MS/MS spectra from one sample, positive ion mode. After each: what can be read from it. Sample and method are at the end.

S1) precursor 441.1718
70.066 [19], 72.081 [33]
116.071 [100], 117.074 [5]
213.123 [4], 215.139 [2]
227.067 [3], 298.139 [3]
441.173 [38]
Low-mass fragments fit 116.071 C5H10NO2+, 72.081 C4H10N+, 70.066 C4H8N+. Often a marker: 70.066 (proline immonium); isomers are possible. No confident formula. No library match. Retention time: 1.7 min.

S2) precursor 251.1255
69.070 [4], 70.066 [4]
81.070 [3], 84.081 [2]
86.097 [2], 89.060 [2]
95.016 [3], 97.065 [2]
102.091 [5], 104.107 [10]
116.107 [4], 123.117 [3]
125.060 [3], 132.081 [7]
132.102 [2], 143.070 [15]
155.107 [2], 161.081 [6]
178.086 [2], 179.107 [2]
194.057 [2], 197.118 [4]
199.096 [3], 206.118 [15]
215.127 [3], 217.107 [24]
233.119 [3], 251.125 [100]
Low-mass fragments fit 132.102 C6H14NO2+, 132.081 C9H10N+, 123.117 C9H15+, 104.107 C5H14NO+, 89.060 C4H9O2+, 86.097 C5H12N+, 84.081 C5H10N+, 81.070 C6H9+, 70.066 C4H8N+, 69.070 C5H9+. Often a marker: 104.107 (choline), 70.066 (proline immonium); isomers are possible. No confident formula. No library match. Retention time: 1.7 min.

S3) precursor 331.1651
70.065 [3], 72.081 [4] = C4H10N+
86.097 [7] = C5H12N+, 116.071 [2]
149.060 [15] = C9H9O2+, 169.050 [3]
185.165 [2], 212.108 [3]
224.108 [10] = C15H14NO+, 226.109 [2]
236.107 [4] = C16H14NO+ (loss of C2H9NO3), 239.095 [3]
239.118 [25] = C15H15N2O+ (loss of C3H8O3), 240.101 [6] = C15H14NO2+ (loss of C3H9NO2)
240.122 [5], 254.118 [100] = C16H16NO2+ (loss of C2H7NO2)
255.121 [19], 268.135 [3]
271.143 [3], 281.129 [7] = C17H17N2O2+ (loss of CH6O2)
282.112 [19] = C17H16NO3+ (loss of CH7NO), 283.115 [4]
296.128 [12] = C18H18NO3+ (loss of H2O + NH3), 297.131 [4]
299.139 [14] = C17H19N2O3+ (loss of CH4O), 300.142 [3]
314.139 [5] = C18H20NO4+ (loss of NH3), 331.166 [20] = C18H23N2O4+ (precursor)
Ion C18H23N2O4+, likely [M+H]+ of C18H22N2O4; structure open. Retention time: 1.8 min.

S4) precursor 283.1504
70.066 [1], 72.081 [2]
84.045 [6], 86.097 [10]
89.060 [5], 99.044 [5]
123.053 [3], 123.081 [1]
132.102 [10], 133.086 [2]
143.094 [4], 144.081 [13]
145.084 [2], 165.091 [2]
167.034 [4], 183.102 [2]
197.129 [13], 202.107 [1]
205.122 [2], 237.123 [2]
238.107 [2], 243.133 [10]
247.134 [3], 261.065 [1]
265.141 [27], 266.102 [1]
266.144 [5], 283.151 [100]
Neutral losses: H2O to 265.141. Low-mass fragments fit 133.086 C6H13O3+, 89.060 C4H9O2+, 86.097 C5H12N+, 72.081 C4H10N+, 70.066 C4H8N+. Often a marker: 89.060 (polyethylene glycol unit), 86.097 (leucine or isoleucine immonium); isomers are possible. Tentative formulas, best first: C10H23N2O7+ 0.28. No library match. Retention time: 1.8 min.

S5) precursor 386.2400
69.034 [5] = C4H5O+, 70.065 [36]
72.081 [20], 84.045 [5]
85.029 [45] = C4H5O2+, 86.097 [28]
87.044 [100] = C4H7O2+, 89.060 [38] = C4H9O2+
95.049 [7] = C6H7O+, 103.039 [26] = C4H7O3+
113.060 [11] = C6H9O2+, 116.071 [25]
123.117 [65] = C9H15+, 131.071 [14] = C6H11O3+
133.086 [33] = C6H13O3+, 143.118 [5]
144.102 [11], 147.117 [15] = C11H15+
149.096 [6] = C10H13O+, 157.050 [6] = C7H9O4+
167.071 [9] = C9H11O3+, 175.097 [8] = C8H15O4+
177.112 [7] = C8H17O4+, 189.128 [17] = C13H17O+
207.138 [32] = C13H19O2+, 215.140 [24]
225.162 [16], 341.181 [15] = C14H29O9+ (loss of C2H7N)
The ion is C16H36NO9+. A better scan would help confirm this. Retention time: 1.8 min.

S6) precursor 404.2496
59.050 [2], 69.034 [2]
70.065 [4], 72.081 [3]
73.029 [5] = C3H5O2+, 73.065 [3]
85.029 [6] = C4H5O2+, 86.097 [3]
87.044 [100] = C4H7O2+, 88.047 [5]
89.060 [17] = C4H9O2+, 95.049 [3]
113.060 [10] = C6H9O2+, 116.071 [4]
117.091 [3], 123.117 [8] = C9H15+
131.070 [13] = C6H11O3+, 133.086 [10] = C6H13O3+
157.086 [3], 175.097 [9] = C8H15O4+
207.138 [5] = C13H19O2+, 219.123 [2]
351.202 [4] = C16H31O8+ (loss of 2 H2O + NH3)
Best ion formula, uncertain: C16H38NO10+. Another ion of the same compound would help confirm this. Retention time: 1.7 min.

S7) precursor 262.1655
57.070 [21] = C4H9+, 70.066 [8] = C4H8N+
76.040 [6] = C2H6NO2+, 81.070 [14] = C6H9+
84.045 [26] = C4H6NO+, 86.097 [5] = C5H12N+
87.081 [6] = C5H11O+, 95.086 [9] = C7H11+
101.060 [6] = C5H9O2+, 114.055 [12] = C5H8NO2+
116.071 [40] = C5H10NO2+, 120.081 [34] = C8H10N+
123.081 [8] = C8H11O+, 130.050 [9] = C5H8NO3+
132.102 [21] = C6H14NO2+, 142.050 [11] = C6H8NO3+
163.112 [8] = C11H15O+ (loss of CH9NO4), 167.107 [15] = C10H15O2+ (loss of C2H9NO3)
170.045 [100], 171.049 [11]
179.107 [8] = C11H15O2+ (loss of CH9NO3), 181.122 [6] = C11H17O2+ (loss of CH7NO3)
191.107 [11] = C12H15O2+ (loss of H9NO3), 197.117 [12] = C11H17O3+ (loss of CH7NO2)
209.117 [26] = C12H17O3+ (loss of 2 H2O + NH3), 227.128 [21] = C12H19O4+ (loss of H2O + NH3)
245.139 [24] = C12H21O5+ (loss of NH3), 246.142 [5]
Best ion formula, uncertain: C12H24NO5+. Retention time: 1.8 min.

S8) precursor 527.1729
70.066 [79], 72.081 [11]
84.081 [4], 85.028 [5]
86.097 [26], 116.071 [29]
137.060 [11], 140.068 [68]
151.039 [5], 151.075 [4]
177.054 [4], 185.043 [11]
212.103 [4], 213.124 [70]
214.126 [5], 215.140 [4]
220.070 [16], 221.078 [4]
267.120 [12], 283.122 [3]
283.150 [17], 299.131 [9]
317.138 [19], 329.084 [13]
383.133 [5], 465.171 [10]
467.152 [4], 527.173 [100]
Low-mass fragments fit 116.071 C5H10NO2+, 86.097 C5H12N+, 85.028 C4H5O2+, 84.081 C5H10N+, 72.081 C4H10N+, 70.066 C4H8N+. Often a marker: 86.097 (leucine or isoleucine immonium), 70.066 (proline immonium); isomers are possible. No confident formula. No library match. Retention time: 1.8 min.

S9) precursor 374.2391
59.050 [2], 70.066 [5]
72.081 [4], 73.029 [4]
73.065 [3], 86.097 [10]
87.044 [100] = C4H7O2+, 88.048 [4]
89.060 [12] = C4H9O2+, 95.049 [3]
113.060 [7] = C6H9O2+, 116.071 [4]
117.091 [3], 131.070 [25] = C6H11O3+
133.086 [4] = C6H13O3+, 150.092 [2]
175.096 [6] = C8H15O4+, 198.112 [3]
219.123 [12], 222.113 [7]
307.175 [5] = C14H27O7+ (loss of CH9NO2)
Best ion formula, uncertain: C15H36NO9+. A better scan would help confirm this. Retention time: 1.8 min.

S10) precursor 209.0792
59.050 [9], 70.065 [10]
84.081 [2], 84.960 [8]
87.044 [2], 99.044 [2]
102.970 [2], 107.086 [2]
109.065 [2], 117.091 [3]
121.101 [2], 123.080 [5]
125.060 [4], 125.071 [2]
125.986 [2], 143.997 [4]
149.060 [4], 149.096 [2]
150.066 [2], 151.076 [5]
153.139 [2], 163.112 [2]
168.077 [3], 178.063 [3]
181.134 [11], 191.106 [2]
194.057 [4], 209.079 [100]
Low-mass fragments fit 121.101 C9H13+, 109.065 C7H9O+, 107.086 C8H11+, 99.044 C5H7O2+, 87.044 C4H7O2+, 70.065 C4H8N+, 59.050 C3H7O+. Often a marker: 70.065 (proline immonium); isomers are possible. No confident formula. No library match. Retention time: 1.7 min.

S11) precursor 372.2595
70.065 [6], 72.081 [3]
86.097 [7], 87.044 [4]
89.060 [100] = C4H9O2+, 90.063 [4]
102.055 [3], 103.039 [5] = C4H7O3+
116.071 [8], 128.071 [3]
133.086 [80] = C6H13O3+, 134.089 [6]
177.112 [22] = C8H17O4+, 221.139 [4]
239.150 [5] = C10H23O6+, 240.122 [3]
283.175 [4] = C12H27O7+ (loss of C4H11NO), 327.201 [64] = C14H31O8+ (loss of C2H7N)
328.204 [11], 372.259 [9] = C16H38NO8+ (precursor)
Ion C16H38NO8+, likely [M+NH4]+ of C16H34O8; structure open. Class: Organooxygen compounds. Retention time: 1.7 min.
Chance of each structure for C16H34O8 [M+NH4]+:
  CCOCCOCCOCCOCCOCCOCCOCCO: 30%
  CCC(O)COCCOCCOCCOCCOCCOCCO: 5%
  other: 65%

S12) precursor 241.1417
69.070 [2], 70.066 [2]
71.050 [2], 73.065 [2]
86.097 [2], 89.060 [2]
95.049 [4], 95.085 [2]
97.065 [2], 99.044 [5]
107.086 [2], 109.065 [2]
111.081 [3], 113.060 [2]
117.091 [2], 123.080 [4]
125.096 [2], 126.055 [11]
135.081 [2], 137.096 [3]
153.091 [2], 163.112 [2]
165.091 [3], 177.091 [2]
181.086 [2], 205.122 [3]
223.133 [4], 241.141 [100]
Low-mass fragments fit 107.086 C8H11+, 95.085 C7H11+, 89.060 C4H9O2+, 86.097 C5H12N+, 73.065 C4H9O+, 71.050 C4H7O+, 70.066 C4H8N+, 69.070 C5H9+. Often a marker: 89.060 (polyethylene glycol unit), 70.066 (proline immonium); isomers are possible. No confident formula. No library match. Retention time: 1.8 min.

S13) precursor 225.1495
71.049 [3], 81.070 [7] = C6H9+
85.029 [58] = C4H5O2+, 93.070 [6] = C7H9+
95.049 [6] = C6H7O+, 95.086 [4] = C7H11+
99.044 [7] = C5H7O2+, 105.070 [4]
107.086 [5] = C8H11+, 109.065 [4]
109.101 [9] = C8H13+, 110.084 [3]
111.080 [4], 119.086 [6] = C9H11+
121.065 [3], 121.101 [9] = C9H13+
123.081 [7] = C8H11O+, 123.117 [60] = C9H15+
124.120 [7], 125.060 [5] = C7H9O2+
147.117 [6] = C11H15+ (loss of C2H6O3), 149.096 [12] = C10H13O+ (loss of C3H8O2)
165.055 [3], 166.086 [4]
179.155 [8], 189.127 [5] = C13H17O+ (loss of 2 H2O)
207.151 [100], 208.154 [14]
Ion C13H21O3+, likely [M+H]+ of C13H20O3; structure open. Retention time: 1.8 min.

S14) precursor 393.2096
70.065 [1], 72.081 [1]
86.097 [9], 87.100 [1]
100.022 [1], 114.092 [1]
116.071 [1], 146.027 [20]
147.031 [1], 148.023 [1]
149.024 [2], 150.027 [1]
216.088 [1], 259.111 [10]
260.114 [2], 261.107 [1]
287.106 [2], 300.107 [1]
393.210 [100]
Low-mass fragments fit 86.097 C5H12N+, 70.065 C4H8N+. Often a marker: 86.097 (leucine or isoleucine immonium); isomers are possible. No confident formula. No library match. Retention time: 1.8 min.

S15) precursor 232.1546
70.065 [18] = C4H8N+, 84.081 [19] = C5H10N+
86.097 [59] = C5H12N+, 93.070 [22] = C7H9+
95.049 [18] = C6H7O+, 95.086 [20] = C7H11+
97.101 [36] = C7H13+, 99.044 [29] = C5H7O2+
101.023 [26] = C4H5O3+, 119.086 [50] = C9H11+
120.081 [36] = C8H10N+, 121.065 [21] = C8H9O+
123.081 [29] = C8H11O+, 129.103 [30]
133.101 [46] = C10H13+ (loss of CH9NO4), 137.096 [42] = C9H13O+ (loss of C2H9NO3)
151.075 [33] = C9H11O2+ (loss of C2H11NO2), 151.112 [37] = C10H15O+ (loss of CH7NO3)
158.097 [65], 158.997 [25]
161.096 [26] = C11H13O+ (loss of H9NO3), 169.086 [19] = C9H13O3+ (loss of C2H9NO)
173.096 [20], 177.007 [17]
179.107 [100] = C11H15O2+ (loss of 2 H2O + NH3), 187.097 [22] = C9H15O4+ (loss of C2H7N)
197.081 [19], 197.117 [52] = C11H17O3+ (loss of H2O + NH3)
Best ion formula, uncertain: C11H22NO4+. Retention time: 1.8 min.

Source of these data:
Source: Homo sapiens
Mass spectrometer: Q Exactive
Run details: material: feces; method: C18 reverse phase, positive ESI, Q Exactive; time: day 14; extract: ethanol-water (9:1)
Keywords: SEED, untargeted metabolomics, fecal
Accession: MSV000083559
